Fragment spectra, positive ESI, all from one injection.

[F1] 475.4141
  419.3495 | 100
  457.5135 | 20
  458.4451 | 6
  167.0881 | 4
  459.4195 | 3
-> Ion formula probably C31H55O3+. A better scan would help confirm this. It comes off at 3737 s.

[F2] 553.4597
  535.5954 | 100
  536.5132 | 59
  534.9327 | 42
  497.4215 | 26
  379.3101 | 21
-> Ion formula C35H62NaO3+; adduct and structure open. This ion alone may not settle the call. It comes off at 3738 s.

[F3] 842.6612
  183.9927 | 100 C7H5O4P+•
  799.6768 | 18
  783.7117 | 14
  657.7122 | 11
  680.7850 | 11
  701.7092 | 5
  782.7482 | 3
-> Ion formula probably C48H93NO8P+. A better scan would help confirm this. It comes off at 3743 s.

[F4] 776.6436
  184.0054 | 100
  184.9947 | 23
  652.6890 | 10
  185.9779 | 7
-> Ion formula probably C44H89NO7P+. What was isolated is the M+2 isotope of that ion. It comes off at 3746 s.

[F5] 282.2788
  282.2794 | 100 C18H36NO+ (precursor)
  247.2423 | 33 C18H31+ (loss of H2O + NH3)
  265.2527 | 30 C18H33O+ (loss of NH3)
  97.1010 | 12 C7H13+
  135.1170 | 11 C10H15+
  114.0913 | 10 C6H12NO+
  149.1325 | 10 C11H17+
  111.1168 | 9 C8H15+
  128.1071 | 8 C7H14NO+
  95.0853 | 8 C7H11+
  109.1011 | 7 C8H13+
  121.1012 | 7 C9H13+
  163.1483 | 7
  142.1227 | 6 C8H16NO+
  100.0755 | 5 C5H10NO+
  170.1541 | 5 C10H20NO+
  177.1639 | 5
  191.1795 | 4
  125.0962 | 4 C8H13O+
  123.1169 | 4 C9H15+
  139.1119 | 4 C9H15O+
  156.1384 | 4 C9H18NO+
  153.1275 | 4 C10H17O+
  111.0803 | 4 C7H11O+
  97.0647 | 3 C6H9O+
  198.1855 | 3 C12H24NO+ (loss of C6H12)
  184.1697 | 3 C11H22NO+ (loss of C7H14)
  125.1325 | 3 C9H17+
  167.1432 | 3 C11H19O+
  212.2010 | 3 C13H26NO+ (loss of C5H10)
  151.1482 | 3 C11H19+
  137.1325 | 3 C10H17+
  226.2169 | 3 C14H28NO+ (loss of C4H8)
  107.0855 | 3 C8H11+
  165.1638 | 3 C12H21+
  181.1588 | 2 C12H21O+
-> Tentatively the lipid FA 18:1 amide (C18H35NO, [M+H]+). It comes off at 3746 s.

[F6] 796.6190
  737.5463 | 100 C41H79NaO7P+ (loss of C3H9N)
  146.9819 | 56 C2H5NaO4P+
  591.5714 | 53
  184.0736 | 51
  613.5543 | 26
  796.6190 | 11 C44H88NNaO7P+ (precursor)
  655.5643 | 3
-> Ion formula probably C44H88NNaO7P+. It comes off at 3747 s.

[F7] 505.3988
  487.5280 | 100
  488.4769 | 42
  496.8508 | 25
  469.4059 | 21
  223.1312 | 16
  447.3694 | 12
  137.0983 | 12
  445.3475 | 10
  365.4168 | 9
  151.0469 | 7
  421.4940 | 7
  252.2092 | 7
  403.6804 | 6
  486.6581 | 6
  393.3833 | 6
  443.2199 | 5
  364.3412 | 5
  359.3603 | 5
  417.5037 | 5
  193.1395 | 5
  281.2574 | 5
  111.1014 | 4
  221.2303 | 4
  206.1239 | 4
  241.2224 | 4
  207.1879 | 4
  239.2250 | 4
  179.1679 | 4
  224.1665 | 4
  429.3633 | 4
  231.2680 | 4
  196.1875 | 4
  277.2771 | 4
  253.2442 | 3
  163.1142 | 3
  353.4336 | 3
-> Ion formula probably C30H53N2O4+. A better scan would help confirm this. It comes off at 3751 s.

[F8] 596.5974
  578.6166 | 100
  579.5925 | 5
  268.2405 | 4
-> Ion formula probably C38H78NO3+. Some main peaks are unassigned, so the spectrum may be mixed. It comes off at 3759 s.

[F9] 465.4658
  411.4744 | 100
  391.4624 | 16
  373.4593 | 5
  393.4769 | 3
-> Ion formula probably C31H61O2+. This ion alone may not settle the call. Some main peaks are unassigned, so the spectrum may be mixed. It comes off at 3761 s.

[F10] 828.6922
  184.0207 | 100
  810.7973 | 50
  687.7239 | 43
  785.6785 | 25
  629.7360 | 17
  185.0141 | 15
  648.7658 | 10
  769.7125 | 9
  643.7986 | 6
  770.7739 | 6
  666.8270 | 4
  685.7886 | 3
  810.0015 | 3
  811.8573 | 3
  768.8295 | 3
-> Tentatively the lipid HexCer 42:0;O4 (C48H95NO10, [M+H-H2O]+). A better scan would help confirm this. It comes off at 3762 s.

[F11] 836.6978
  292.3002 | 100 C20H38N+
  264.2688 | 24 C18H34N+
  280.3000 | 20 C19H38N+
  656.6349 | 15 C44H82NO2+
  653.6059 | 13 C41H81O5+
  310.3106 | 10 C20H40NO+
  658.6506 | 8 C44H84NO2+
  184.0734 | 6
  777.5982 | 5
  252.2688 | 5 C17H34N+
  644.6350 | 4 C43H82NO2+
  674.6457 | 3
-> Tentatively the lipid HexCer 44:3;O2 (C50H93NO8, [M+H]+). It comes off at 3763 s.

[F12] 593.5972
  310.3106 | 100 C20H40NO+
  327.3372 | 47 C20H43N2O+
  309.3270 | 27 C20H41N2+
-> [M+H]+ of C38H76N2O2; probably CCCCCCCCCCCCCCCCCC(=O)NCCNC(=O)CCCCCCCCCCCCCCCCC or a near isomer. Likely class: Fatty Acyls. It comes off at 3765 s.
Structure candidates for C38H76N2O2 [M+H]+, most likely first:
  75% CCCCCCCCCCCCCCCCCC(=O)NCCNC(=O)CCCCCCCCCCCCCCCCC
  25% not listed

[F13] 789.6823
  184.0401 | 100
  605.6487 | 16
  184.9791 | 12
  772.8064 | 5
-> Ion formula probably C45H94N2O6P+. This ion alone may not settle the call. It comes off at 3766 s.

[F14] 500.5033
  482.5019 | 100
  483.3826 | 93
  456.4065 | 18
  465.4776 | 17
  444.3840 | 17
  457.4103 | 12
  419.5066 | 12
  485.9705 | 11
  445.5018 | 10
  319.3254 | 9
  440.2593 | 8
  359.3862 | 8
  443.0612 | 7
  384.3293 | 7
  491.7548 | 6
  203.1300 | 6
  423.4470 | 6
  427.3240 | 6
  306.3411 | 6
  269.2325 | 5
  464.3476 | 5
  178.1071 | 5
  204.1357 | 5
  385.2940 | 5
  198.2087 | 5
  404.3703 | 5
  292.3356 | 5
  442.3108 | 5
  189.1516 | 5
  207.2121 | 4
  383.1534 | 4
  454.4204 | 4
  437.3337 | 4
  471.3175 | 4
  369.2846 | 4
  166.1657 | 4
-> Ion formula probably C31H66NO3+. A better scan would help confirm this. Some main peaks are unassigned, so the spectrum may be mixed. It comes off at 3768 s.

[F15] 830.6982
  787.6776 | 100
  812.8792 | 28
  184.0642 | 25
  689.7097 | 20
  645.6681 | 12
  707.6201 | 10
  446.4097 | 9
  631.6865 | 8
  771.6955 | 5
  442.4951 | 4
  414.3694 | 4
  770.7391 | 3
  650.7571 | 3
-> Ion formula probably C48H97NO7P+. A better scan would help confirm this. It comes off at 3769 s.

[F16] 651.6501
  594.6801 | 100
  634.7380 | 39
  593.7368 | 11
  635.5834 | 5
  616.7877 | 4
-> Likely inorganic or metal-containing ion. It comes off at 3771 s.

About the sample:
Sample origin: Homo sapiens
Mass spectrometer: LTQ Orbitrap Velos
Preparation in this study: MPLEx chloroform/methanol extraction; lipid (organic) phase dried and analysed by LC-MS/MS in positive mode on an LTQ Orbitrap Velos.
Treatment: MERS-CoV delta16 mutant infection
Material: Calu-3 2B4 cells
Method: lipidomics, positive mode
Time: 18 hours
Data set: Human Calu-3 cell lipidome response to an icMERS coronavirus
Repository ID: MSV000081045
